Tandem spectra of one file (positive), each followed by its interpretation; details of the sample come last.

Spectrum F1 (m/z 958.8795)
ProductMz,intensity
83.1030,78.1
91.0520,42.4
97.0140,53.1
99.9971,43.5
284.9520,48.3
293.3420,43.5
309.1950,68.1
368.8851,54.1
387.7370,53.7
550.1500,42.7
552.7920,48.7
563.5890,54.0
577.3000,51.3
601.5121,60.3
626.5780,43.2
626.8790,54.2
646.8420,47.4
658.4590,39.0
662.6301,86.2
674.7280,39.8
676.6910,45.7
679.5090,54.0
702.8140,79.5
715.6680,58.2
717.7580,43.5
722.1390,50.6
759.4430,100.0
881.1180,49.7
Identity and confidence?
Best ion formula, uncertain: C61H116NO6+. Retention 42.9 min.

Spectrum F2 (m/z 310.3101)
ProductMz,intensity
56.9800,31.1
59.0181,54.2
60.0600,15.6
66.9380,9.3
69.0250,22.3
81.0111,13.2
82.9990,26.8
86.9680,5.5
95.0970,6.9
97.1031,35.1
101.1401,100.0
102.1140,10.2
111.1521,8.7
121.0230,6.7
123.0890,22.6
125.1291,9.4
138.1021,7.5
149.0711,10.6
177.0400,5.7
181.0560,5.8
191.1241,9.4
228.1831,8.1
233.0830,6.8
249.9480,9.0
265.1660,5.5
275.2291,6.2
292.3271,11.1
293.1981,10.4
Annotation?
No confident formula. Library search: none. Retention 42.9 min.

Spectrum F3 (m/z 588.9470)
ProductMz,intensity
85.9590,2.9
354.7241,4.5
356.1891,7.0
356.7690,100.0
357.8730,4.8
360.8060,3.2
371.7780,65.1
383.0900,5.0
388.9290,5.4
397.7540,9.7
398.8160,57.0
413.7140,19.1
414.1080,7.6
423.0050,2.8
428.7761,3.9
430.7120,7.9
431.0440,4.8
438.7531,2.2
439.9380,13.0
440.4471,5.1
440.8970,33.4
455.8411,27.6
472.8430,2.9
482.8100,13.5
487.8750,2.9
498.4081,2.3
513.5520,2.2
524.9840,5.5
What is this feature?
Reads as inorganic or metal-containing ion. Retention 42.9 min.

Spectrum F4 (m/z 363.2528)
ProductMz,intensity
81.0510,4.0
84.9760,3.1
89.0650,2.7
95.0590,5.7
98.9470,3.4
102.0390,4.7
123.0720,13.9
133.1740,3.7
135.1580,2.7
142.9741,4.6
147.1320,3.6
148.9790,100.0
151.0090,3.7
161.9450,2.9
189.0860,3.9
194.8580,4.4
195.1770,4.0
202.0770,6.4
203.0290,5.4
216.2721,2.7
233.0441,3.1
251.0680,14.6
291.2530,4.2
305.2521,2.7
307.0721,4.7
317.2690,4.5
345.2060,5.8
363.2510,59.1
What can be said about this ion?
Best ion formula, uncertain: C22H35O4+. Some main peaks are unassigned, so the spectrum may be mixed. Retention 42.9 min.

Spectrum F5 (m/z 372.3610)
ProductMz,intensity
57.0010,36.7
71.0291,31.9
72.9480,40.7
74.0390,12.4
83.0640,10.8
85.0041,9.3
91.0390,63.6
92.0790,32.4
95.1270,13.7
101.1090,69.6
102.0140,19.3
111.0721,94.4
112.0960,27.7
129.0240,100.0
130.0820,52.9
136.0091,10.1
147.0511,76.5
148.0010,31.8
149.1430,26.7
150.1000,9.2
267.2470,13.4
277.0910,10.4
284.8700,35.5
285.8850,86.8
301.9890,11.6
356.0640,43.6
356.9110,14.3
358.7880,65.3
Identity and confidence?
No confident formula. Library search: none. Retention 42.9 min.

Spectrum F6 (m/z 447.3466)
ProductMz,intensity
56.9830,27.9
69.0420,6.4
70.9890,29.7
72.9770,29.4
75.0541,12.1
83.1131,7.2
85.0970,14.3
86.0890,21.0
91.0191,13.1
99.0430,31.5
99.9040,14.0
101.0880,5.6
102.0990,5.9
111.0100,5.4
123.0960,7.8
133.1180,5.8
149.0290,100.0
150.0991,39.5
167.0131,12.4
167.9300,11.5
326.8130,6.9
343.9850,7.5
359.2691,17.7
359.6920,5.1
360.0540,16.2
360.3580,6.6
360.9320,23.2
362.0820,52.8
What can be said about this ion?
Best ion formula, uncertain: C28H47O4+. Some main peaks are unassigned, so the spectrum may be mixed. Retention 42.9 min.

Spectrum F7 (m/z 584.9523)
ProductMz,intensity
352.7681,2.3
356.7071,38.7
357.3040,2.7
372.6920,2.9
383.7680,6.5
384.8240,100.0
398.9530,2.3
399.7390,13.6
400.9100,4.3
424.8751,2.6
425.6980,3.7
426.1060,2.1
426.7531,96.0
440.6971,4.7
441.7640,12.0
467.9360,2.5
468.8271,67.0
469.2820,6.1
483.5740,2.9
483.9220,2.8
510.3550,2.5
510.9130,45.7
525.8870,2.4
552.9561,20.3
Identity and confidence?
Reads as inorganic or metal-containing ion. Retention 42.9 min.

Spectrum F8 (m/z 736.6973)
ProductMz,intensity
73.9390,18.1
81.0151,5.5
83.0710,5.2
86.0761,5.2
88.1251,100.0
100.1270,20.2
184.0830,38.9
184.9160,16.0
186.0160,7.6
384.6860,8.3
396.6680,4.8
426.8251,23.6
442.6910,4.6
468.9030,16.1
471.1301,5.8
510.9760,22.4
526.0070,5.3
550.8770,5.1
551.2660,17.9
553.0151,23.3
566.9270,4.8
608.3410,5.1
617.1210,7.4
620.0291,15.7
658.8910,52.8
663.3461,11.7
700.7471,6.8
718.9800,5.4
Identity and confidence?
Best ion formula, uncertain: C50H90NO2+. Some main peaks are unassigned, so the spectrum may be mixed. Retention 42.9 min.

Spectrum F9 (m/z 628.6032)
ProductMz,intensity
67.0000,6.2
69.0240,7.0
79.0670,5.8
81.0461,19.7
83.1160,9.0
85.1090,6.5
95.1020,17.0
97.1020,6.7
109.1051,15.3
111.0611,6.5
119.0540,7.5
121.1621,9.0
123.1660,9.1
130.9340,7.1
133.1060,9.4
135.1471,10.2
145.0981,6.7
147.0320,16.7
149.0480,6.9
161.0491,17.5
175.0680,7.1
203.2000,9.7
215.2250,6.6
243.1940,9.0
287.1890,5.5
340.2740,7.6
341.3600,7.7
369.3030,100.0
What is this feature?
Best ion formula, uncertain: C42H78NO2+. A better scan would help confirm this. Some main peaks are unassigned, so the spectrum may be mixed. Retention 42.9 min.

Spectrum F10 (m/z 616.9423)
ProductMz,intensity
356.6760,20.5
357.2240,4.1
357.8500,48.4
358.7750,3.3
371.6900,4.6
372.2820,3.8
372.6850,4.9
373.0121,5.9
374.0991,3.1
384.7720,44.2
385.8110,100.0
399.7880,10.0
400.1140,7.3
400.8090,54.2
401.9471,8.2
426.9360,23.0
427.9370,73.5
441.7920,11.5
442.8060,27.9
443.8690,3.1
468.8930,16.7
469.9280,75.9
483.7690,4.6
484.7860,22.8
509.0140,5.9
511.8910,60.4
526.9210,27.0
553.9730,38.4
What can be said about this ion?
Reads as inorganic or metal-containing ion. Retention 42.9 min.

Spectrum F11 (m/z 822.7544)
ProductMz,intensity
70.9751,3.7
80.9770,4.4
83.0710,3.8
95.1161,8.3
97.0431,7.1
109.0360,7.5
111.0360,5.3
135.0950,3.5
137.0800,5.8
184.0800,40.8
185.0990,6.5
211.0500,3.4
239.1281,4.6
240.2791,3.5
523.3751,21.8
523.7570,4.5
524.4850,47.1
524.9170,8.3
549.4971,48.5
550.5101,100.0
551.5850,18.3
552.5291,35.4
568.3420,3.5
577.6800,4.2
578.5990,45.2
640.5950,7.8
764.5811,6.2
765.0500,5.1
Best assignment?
Best ion formula, uncertain: C51H100NO6+. Retention 42.9 min.

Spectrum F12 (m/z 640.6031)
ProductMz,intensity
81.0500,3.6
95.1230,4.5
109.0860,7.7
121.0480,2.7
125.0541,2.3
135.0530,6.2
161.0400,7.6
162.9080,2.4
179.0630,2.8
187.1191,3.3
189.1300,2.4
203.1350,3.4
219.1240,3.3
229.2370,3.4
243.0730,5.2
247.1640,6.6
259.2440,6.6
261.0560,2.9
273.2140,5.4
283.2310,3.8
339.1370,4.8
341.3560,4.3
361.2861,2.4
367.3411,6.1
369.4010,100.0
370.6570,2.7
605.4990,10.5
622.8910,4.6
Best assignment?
Best ion formula, uncertain: C43H78NO2+. A better scan would help confirm this. Some main peaks are unassigned, so the spectrum may be mixed. Retention 42.9 min.

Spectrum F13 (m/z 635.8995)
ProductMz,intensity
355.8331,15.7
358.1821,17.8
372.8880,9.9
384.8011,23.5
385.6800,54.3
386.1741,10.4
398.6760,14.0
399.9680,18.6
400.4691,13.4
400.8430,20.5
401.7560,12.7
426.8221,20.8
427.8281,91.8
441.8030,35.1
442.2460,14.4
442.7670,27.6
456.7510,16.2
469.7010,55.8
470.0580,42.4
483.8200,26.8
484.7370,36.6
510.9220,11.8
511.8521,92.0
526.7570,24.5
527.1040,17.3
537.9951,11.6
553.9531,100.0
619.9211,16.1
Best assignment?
Reads as inorganic or metal-containing ion. Retention 42.9 min.

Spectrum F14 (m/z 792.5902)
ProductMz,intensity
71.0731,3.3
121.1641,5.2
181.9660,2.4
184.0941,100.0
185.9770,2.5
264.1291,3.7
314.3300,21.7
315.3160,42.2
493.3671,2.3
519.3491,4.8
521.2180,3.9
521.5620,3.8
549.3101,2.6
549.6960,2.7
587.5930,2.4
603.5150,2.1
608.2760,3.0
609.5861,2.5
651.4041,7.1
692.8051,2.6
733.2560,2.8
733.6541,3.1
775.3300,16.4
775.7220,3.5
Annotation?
Best ion formula, uncertain: C46H83NO7P+. Retention 42.9 min.

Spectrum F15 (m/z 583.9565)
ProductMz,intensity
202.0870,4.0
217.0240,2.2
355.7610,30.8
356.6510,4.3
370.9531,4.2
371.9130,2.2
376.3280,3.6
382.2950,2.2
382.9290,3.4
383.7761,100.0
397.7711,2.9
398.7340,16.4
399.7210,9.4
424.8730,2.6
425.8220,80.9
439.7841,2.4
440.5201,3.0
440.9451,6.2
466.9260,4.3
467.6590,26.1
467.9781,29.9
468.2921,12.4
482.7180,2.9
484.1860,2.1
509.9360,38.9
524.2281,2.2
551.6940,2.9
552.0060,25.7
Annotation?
Reads as inorganic or metal-containing ion. Retention 42.9 min.

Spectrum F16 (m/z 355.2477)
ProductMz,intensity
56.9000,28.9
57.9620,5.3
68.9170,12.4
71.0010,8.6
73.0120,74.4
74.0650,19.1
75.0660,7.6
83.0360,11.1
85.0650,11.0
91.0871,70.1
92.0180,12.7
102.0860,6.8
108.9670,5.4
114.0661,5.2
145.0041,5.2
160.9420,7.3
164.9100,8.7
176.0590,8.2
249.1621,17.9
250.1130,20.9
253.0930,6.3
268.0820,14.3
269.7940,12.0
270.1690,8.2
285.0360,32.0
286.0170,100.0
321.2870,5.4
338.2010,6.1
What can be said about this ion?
Reads as siloxane background ion. A better scan would help confirm this. Retention 42.9 min.

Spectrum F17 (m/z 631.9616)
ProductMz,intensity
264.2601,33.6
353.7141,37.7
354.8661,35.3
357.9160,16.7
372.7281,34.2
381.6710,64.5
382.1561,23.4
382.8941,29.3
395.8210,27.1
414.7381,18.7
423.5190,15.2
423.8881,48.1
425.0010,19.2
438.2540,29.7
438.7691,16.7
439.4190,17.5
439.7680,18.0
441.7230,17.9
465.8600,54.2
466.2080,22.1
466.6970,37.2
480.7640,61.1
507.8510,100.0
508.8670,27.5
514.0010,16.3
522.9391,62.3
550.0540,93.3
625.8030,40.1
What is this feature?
Reads as inorganic or metal-containing ion. Retention 42.9 min.

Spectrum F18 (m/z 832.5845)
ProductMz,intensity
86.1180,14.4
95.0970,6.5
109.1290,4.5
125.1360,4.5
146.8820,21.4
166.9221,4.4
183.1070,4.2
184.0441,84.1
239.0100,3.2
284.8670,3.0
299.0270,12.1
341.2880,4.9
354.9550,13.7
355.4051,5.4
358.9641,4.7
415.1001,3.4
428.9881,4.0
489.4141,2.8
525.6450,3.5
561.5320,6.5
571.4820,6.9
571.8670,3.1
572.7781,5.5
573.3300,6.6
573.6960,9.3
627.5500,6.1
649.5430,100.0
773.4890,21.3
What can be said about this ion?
Best ion formula, uncertain: C48H83NO8P+. Retention 42.9 min.

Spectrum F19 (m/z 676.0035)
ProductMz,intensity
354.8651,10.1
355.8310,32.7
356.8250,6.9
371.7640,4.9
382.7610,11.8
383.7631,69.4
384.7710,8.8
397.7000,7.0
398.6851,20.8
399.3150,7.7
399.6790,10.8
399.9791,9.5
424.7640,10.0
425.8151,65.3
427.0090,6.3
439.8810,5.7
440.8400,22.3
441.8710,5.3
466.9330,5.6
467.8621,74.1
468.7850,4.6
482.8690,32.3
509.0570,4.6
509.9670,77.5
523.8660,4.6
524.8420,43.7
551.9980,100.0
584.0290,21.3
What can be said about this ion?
Reads as inorganic or metal-containing ion. Retention 42.9 min.

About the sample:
Sample origin: Homo sapiens
MS platform: Orbitrap Eclipse
Preparation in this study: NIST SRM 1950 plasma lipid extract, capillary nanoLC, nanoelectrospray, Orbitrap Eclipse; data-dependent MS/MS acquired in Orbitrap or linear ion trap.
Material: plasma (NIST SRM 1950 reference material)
Method: MS/MS in quadrupole linear ion trap
Data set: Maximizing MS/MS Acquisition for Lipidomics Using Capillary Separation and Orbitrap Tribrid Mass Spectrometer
